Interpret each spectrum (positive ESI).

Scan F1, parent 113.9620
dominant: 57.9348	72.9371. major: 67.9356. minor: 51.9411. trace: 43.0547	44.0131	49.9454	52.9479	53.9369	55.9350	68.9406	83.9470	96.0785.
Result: Reads as inorganic or metal-containing ion. Eluted at 16.3 min.

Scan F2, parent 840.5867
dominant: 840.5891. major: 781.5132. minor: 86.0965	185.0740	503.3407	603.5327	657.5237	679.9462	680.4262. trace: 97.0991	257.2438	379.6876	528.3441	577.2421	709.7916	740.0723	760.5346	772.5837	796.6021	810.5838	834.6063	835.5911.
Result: Best ion formula, uncertain: C48H84NNaO7P+. Class: Glycerophospholipids. Eluted at 14.8 min.
Peak formulas, by exact mass: 840.5891 precursor; 781.5132 C45H75NaO7P+ (C3H9N lost); 86.0965 C5H12N+

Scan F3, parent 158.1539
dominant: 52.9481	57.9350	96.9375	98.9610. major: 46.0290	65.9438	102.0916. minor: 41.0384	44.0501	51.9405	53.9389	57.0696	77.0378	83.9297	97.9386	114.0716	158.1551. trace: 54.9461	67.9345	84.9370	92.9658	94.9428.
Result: Best ion formula, uncertain: C9H20NO+. This spectrum alone may not be enough to confirm it. Some main peaks are unassigned, so the spectrum may be mixed. Eluted at 15.8 min.

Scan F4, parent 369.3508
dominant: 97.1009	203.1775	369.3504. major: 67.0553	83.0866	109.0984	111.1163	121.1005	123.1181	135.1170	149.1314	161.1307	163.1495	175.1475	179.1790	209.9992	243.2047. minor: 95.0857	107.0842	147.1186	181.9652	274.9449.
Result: Best ion formula, uncertain: C27H45+. Eluted at 15.5 min.

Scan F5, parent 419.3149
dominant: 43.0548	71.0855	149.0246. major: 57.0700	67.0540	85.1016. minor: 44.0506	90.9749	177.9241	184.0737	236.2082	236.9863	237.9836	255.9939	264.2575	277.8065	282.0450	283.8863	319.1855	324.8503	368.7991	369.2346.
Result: Best ion formula, uncertain: C26H43O4+. This spectrum alone may not be enough to confirm it. Eluted at 15.2 min.
Peak formulas, by exact mass: 184.0737 C9H12O4+•; 85.1016 C6H13+; 71.0855 C5H11+; 67.0540 C5H7+; 57.0700 C4H9+; 43.0548 C3H7+

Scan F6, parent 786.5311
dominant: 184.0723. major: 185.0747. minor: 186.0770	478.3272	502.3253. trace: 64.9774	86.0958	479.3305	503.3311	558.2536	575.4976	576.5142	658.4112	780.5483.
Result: Best ion formula, uncertain: C42H77NO10P+. Eluted at 13.9 min.
Peak formulas, by exact mass: 478.3272 C24H49NO6P+; 184.0723 C5H15NO4P+

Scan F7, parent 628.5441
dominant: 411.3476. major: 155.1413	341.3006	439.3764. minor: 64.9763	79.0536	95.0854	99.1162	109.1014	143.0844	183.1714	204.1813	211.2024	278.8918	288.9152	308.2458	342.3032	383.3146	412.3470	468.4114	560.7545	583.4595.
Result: Fragments with one fitting formula: 109.1014 C8H13+, 99.1162 C7H15+, 95.0854 C7H11+, 79.0536 C6H7+. Eluted at 16.5 min.

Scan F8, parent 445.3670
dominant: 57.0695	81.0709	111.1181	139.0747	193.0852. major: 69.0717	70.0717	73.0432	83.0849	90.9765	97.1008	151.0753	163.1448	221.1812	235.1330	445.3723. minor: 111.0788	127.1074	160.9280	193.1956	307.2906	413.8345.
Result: Best ion formula, uncertain: C29H49O3+. Eluted at 14.1 min.
Peak formulas, by exact mass: 445.3723 precursor; 235.1330 C14H19O3+; 193.1956 C14H25+; 193.0852 C11H13O3+; 151.0753 C9H11O2+; 139.0747 C8H11O2+; 97.1008 C7H13+; 83.0849 C6H11+; 81.0709 C6H9+; 57.0695 C4H9+

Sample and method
Species: Homo sapiens
Mass spectrometer: 6545 Q-TOF LC/MS
Sample: method: reversed-phase LC; dose: 5 uL injection
Project: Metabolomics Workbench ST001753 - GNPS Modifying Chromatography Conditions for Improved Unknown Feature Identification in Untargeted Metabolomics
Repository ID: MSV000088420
